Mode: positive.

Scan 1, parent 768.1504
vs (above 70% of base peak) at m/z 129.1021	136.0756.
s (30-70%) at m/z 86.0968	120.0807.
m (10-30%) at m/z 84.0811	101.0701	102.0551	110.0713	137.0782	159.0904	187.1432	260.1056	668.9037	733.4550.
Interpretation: Small ions: 102.0551 C4H8NO2+, 101.0701 C4H9N2O+, 86.0968 C5H12N+, 84.0811 C5H10N+. No confident formula. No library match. It comes off at 235 s.

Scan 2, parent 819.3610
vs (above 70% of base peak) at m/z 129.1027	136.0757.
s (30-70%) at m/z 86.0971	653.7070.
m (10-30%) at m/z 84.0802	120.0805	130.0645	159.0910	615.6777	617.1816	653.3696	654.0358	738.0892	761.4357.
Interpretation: Small ions: 130.0645 C9H8N+, 86.0971 C5H12N+, 84.0802 C5H10N+. No confident formula. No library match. It comes off at 235 s.

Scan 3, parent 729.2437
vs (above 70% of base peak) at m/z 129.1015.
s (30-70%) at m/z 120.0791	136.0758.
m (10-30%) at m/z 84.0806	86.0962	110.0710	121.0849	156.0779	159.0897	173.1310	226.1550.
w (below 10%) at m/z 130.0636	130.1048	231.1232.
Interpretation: Small ions: 110.0710 C5H8N3+, 86.0962 C5H12N+, 84.0806 C5H10N+. No confident formula. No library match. It comes off at 238 s.

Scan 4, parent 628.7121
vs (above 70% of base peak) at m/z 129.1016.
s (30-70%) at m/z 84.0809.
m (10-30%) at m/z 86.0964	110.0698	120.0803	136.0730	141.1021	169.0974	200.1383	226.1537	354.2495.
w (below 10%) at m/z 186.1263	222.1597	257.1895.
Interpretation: Small ions: 141.1021 C7H13N2O+, 86.0964 C5H12N+, 84.0809 C5H10N+. No confident formula. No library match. It comes off at 225 s.

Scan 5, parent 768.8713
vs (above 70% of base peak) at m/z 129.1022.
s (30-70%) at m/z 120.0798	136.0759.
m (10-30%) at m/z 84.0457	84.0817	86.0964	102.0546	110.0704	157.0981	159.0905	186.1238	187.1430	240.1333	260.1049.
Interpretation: Small ions: 110.0704 C5H8N3+, 102.0546 C4H8NO2+, 86.0964 C5H12N+. No confident formula. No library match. It comes off at 239 s.

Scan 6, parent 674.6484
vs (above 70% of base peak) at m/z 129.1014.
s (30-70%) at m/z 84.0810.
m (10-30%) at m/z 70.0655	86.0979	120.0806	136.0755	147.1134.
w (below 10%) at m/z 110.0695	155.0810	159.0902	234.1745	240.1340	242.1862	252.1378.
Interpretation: Small ions: 84.0810 C5H10N+, 70.0655 C4H8N+. No confident formula. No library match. It comes off at 209 s.

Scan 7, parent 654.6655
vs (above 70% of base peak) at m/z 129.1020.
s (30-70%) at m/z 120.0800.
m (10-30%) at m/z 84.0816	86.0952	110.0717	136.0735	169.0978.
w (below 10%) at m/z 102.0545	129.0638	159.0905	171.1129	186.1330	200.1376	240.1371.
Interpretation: Small ions: 102.0545 C4H8NO2+. No confident formula. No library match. It comes off at 225 s.

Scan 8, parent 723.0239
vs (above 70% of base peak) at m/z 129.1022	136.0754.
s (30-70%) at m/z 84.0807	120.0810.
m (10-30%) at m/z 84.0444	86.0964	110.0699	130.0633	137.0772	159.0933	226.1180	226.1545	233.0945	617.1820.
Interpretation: Small ions: 86.0964 C5H12N+, 84.0807 C5H10N+, 84.0444 C4H6NO+. No confident formula. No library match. It comes off at 235 s.

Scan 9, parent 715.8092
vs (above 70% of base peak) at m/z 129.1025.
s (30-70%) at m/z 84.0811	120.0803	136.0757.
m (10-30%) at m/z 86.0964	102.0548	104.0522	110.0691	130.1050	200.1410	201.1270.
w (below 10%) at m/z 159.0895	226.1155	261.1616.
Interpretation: Small ions: 102.0548 C4H8NO2+, 86.0964 C5H12N+, 84.0811 C5H10N+. No confident formula. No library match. It comes off at 236 s.

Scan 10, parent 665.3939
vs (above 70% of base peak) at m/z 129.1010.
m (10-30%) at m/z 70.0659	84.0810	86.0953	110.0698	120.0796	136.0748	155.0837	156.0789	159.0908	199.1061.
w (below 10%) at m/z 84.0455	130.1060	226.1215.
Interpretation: Small ions: 84.0810 C5H10N+. No confident formula. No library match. It comes off at 238 s.

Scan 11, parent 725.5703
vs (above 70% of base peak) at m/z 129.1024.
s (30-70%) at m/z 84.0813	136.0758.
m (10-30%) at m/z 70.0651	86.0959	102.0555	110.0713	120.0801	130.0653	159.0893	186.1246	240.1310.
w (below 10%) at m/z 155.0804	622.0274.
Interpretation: Small ions: 130.0653 C9H8N+, 102.0555 C4H8NO2+, 86.0959 C5H12N+, 84.0813 C5H10N+, 70.0651 C4H8N+. No confident formula. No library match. It comes off at 239 s.

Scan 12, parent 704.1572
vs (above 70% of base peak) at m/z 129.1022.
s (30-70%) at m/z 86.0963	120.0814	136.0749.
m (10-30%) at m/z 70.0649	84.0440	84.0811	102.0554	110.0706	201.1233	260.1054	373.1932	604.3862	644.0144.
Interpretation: Small ions: 110.0706 C5H8N3+, 102.0554 C4H8NO2+, 86.0963 C5H12N+, 84.0811 C5H10N+, 84.0440 C4H6NO+, 70.0649 C4H8N+. No confident formula. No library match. It comes off at 238 s.

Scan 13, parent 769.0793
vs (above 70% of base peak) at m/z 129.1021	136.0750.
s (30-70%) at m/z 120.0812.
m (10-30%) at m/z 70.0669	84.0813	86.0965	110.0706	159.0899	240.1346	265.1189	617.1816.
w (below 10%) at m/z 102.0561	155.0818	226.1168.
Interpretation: Small ions: 110.0706 C5H8N3+, 86.0965 C5H12N+, 84.0813 C5H10N+. No confident formula. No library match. It comes off at 234 s.

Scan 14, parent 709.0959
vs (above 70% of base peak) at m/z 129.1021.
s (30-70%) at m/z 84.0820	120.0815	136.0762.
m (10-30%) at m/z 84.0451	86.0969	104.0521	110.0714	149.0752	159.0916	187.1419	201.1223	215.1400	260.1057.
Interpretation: Small ions: 86.0969 C5H12N+, 84.0451 C4H6NO+. No confident formula. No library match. It comes off at 237 s.

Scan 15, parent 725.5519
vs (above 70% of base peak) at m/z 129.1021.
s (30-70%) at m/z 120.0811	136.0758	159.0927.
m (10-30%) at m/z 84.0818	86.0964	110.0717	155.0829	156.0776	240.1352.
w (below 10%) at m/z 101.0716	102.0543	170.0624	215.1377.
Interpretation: Small ions: 102.0543 C4H8NO2+, 101.0716 C4H9N2O+, 86.0964 C5H12N+. No confident formula. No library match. It comes off at 238 s.

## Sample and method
Species: Homo sapiens
Instrument: impact
Material: intestinal biopsy
Clinical group: inflammatory bowel disease
